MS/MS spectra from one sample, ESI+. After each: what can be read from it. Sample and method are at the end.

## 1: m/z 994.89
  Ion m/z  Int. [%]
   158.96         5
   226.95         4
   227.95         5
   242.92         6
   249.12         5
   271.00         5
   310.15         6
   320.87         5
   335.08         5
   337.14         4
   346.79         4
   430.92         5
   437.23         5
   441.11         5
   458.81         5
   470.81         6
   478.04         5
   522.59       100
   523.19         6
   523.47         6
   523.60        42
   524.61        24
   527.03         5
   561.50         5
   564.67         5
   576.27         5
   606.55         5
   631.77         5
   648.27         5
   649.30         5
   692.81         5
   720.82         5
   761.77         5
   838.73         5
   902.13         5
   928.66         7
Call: Tentative composition C64H116NO6+. This scan alone may not settle the call. RT = 10.0 min

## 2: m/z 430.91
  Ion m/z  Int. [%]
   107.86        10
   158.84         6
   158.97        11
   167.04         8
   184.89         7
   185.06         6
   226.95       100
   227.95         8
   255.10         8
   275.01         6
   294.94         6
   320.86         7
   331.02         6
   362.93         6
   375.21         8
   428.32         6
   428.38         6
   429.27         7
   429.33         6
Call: Likely inorganic or metal-containing ion. This scan alone may not settle the call. (p = 0.74). RT = 10.7 min

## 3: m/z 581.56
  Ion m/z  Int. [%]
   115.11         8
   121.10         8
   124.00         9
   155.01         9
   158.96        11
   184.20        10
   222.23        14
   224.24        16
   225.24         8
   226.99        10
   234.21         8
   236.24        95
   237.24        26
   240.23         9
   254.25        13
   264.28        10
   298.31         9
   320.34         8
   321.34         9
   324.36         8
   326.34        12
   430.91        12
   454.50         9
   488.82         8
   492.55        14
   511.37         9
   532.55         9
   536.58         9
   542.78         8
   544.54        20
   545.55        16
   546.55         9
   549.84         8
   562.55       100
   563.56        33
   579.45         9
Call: Tentative composition C36H73N2O3+. RT = 11.5 min

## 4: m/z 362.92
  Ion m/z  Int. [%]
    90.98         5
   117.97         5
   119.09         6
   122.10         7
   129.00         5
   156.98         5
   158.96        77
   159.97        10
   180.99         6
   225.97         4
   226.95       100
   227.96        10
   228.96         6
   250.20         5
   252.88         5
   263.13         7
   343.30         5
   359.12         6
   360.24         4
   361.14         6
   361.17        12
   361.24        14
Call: Likely inorganic or metal-containing ion. (p = 0.80). RT = 12.5 min

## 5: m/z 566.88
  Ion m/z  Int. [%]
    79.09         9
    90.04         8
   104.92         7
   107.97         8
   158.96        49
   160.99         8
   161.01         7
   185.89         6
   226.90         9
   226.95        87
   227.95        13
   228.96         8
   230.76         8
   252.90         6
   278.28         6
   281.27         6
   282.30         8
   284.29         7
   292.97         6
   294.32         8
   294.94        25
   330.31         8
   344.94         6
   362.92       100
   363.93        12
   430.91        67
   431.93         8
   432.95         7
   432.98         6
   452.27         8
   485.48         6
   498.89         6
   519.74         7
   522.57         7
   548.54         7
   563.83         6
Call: Likely inorganic or metal-containing ion. (p = 0.80). RT = 11.9 min

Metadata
Source: Cyanobacteria
Instrument: maXis
Preparation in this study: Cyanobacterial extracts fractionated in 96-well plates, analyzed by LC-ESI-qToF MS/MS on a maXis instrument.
Method: LC-ESI-qToF MS/MS, maXis
Dataset: Cyanobacteria
